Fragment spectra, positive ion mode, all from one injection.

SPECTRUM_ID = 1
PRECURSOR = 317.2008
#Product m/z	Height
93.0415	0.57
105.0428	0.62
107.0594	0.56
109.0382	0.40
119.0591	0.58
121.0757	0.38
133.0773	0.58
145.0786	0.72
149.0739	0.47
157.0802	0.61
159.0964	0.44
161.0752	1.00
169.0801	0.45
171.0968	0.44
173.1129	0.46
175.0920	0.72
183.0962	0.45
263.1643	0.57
Not annotated. Retention 9.3 min.

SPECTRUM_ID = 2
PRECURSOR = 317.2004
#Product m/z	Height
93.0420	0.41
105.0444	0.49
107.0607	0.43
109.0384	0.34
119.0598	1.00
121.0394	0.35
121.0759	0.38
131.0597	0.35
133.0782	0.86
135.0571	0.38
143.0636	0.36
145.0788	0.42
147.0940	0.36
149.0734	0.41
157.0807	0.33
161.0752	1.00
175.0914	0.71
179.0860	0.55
Fragments with one fitting formula: 119.0598 C7H7N2+, 107.0607 C6H7N2+, 105.0444 C6H5N2+. Retention 9.4 min.

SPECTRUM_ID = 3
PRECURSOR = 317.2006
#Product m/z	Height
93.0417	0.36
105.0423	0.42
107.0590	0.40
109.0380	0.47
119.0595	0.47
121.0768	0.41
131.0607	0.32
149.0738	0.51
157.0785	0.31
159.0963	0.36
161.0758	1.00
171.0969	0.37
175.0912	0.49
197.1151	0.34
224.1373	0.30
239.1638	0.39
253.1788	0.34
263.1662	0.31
Unassigned. Retention 9.3 min.

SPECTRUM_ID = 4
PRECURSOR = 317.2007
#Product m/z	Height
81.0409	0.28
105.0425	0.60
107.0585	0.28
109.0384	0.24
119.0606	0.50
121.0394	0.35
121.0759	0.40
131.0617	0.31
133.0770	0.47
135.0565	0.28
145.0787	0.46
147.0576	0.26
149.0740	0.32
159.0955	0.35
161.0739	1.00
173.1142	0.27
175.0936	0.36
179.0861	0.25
Fragments with one fitting formula: 119.0606 C7H7N2+. Retention 9.4 min.

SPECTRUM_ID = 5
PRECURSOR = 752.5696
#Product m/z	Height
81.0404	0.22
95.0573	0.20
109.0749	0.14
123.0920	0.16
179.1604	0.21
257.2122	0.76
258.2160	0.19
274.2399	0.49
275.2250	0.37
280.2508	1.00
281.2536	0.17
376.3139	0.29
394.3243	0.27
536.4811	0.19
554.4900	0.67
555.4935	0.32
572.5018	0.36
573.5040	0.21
Fragments with one fitting formula: 123.0920 C7H11N2+. Retention 9.3 min.

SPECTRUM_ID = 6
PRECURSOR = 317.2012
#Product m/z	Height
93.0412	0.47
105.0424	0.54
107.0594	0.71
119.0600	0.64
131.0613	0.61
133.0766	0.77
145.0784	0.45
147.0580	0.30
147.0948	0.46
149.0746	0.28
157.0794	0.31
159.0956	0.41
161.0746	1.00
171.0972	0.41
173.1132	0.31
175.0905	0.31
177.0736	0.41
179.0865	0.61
Fragments with one fitting formula: 119.0600 C7H7N2+. Retention 9.2 min.

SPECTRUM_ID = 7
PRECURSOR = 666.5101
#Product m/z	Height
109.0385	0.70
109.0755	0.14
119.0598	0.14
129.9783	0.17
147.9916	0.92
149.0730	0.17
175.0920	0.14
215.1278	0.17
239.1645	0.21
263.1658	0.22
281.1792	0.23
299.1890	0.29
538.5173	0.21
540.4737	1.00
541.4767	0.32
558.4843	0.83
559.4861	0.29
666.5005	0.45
Fragments with one fitting formula: 119.0598 C7H7N2+, 109.0755 C6H9N2+. Retention 9.3 min.

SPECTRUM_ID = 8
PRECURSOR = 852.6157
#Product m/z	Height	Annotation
85.0725	0.12
127.1233	0.06
128.1201	0.06
184.0537	0.39
185.0577	0.04
339.1813	0.06	C18H27O6+
415.3127	0.06
428.3145	0.07
665.5889	0.18	C45H77O3+
666.5953	0.09	C41H81NO3P+
667.6021	1.00	C45H79O3+
668.6058	0.51
669.6088	0.13
849.6578	0.04
849.7185	0.07
850.5889	0.04
850.6796	0.07
850.7323	0.09
Best ion formula, uncertain: C48H87NO9P+. Confidence 0.52. Retention 9.3 min.

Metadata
Organism: Sarcophyton glaucum
Acquired on: maXis
Run details: material: soft coral tissue, dried; genotype: clade D; latitude and longitude as deposited: 7.21 N, 134.38 E; method: C18 reverse phase, ESI positive, maXis; extract: dichloromethane-methanol (1:1)
Dataset: Sarcophyton coral samples from Palau
Repository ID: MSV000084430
